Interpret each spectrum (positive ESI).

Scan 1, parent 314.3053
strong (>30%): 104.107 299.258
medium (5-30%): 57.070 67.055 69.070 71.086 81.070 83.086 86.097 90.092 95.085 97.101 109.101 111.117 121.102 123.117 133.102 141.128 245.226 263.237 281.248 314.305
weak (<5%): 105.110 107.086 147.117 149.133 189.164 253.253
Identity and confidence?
Tentative composition C19H40NO2+. This spectrum alone may not be enough to confirm it. Estimated probability 0.63. It comes off at 6.1 min.
Assigned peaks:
  m/z 314.305 precursor
  m/z 253.253 C17H33O+ (C2H7NO lost)
  m/z 149.133 C11H17+ (C8H23NO2 lost)
  m/z 141.128 C9H17O+ (C10H23NO lost)
  m/z 133.102 C10H13+ (C9H27NO2 lost)
  m/z 123.117 C9H15+ (C10H25NO2 lost)
  m/z 121.102 C9H13+ (C10H27NO2 lost)
  m/z 111.117 C8H15+
  m/z 109.101 C8H13+
  m/z 107.086 C8H11+
  m/z 97.101 C7H13+
  m/z 95.085 C7H11+
  m/z 83.086 C6H11+
  m/z 81.070 C6H9+
  m/z 71.086 C5H11+
  m/z 69.070 C5H9+
  m/z 67.055 C5H7+
  m/z 57.070 C4H9+

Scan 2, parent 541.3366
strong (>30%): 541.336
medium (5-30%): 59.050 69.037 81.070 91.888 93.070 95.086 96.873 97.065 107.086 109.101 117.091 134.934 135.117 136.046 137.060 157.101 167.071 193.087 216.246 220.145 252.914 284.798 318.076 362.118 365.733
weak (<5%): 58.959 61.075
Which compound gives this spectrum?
Fragments with one fitting formula: 167.071 C9H11O3+, 157.101 C12H13+, 137.060 C8H9O2+, 135.117 C10H15+, 117.091 C6H13O2+, 109.101 C8H13+, 107.086 C8H11+, 97.065 C6H9O+, 95.086 C7H11+, 93.070 C7H9+, 81.070 C6H9+, 59.050 C3H7O+. Tentative formulas, best first: C29H49O9+ (56% of fragment height). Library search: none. It comes off at 5.8 min.

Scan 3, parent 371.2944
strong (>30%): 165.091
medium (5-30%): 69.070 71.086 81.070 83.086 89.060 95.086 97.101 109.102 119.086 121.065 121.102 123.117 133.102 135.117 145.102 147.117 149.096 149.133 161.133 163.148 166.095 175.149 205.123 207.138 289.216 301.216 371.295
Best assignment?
Tentative composition C25H39O2+. This spectrum alone may not be enough to confirm it. Estimated probability 0.63. It comes off at 6.0 min.
Assigned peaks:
  m/z 371.295 precursor
  m/z 301.216 C20H29O2+ (C5H10 lost)
  m/z 289.216 C19H29O2+ (C6H10 lost)
  m/z 207.138 C13H19O2+ (C12H20 lost)
  m/z 205.123 C13H17O2+ (C12H22 lost)
  m/z 175.149 C13H19+ (C12H20O2 lost)
  m/z 165.091 C10H13O2+
  m/z 163.148 C12H19+
  m/z 161.133 C12H17+
  m/z 149.133 C11H17+
  m/z 149.096 C10H13O+
  m/z 147.117 C11H15+
  m/z 145.102 C11H13+
  m/z 135.117 C10H15+
  m/z 133.102 C10H13+
  m/z 123.117 C9H15+
  m/z 121.102 C9H13+
  m/z 121.065 C8H9O+
  m/z 119.086 C9H11+
  m/z 109.102 C8H13+
  m/z 97.101 C7H13+
  m/z 95.086 C7H11+
  m/z 83.086 C6H11+
  m/z 81.070 C6H9+
  m/z 71.086 C5H11+
  m/z 69.070 C5H9+
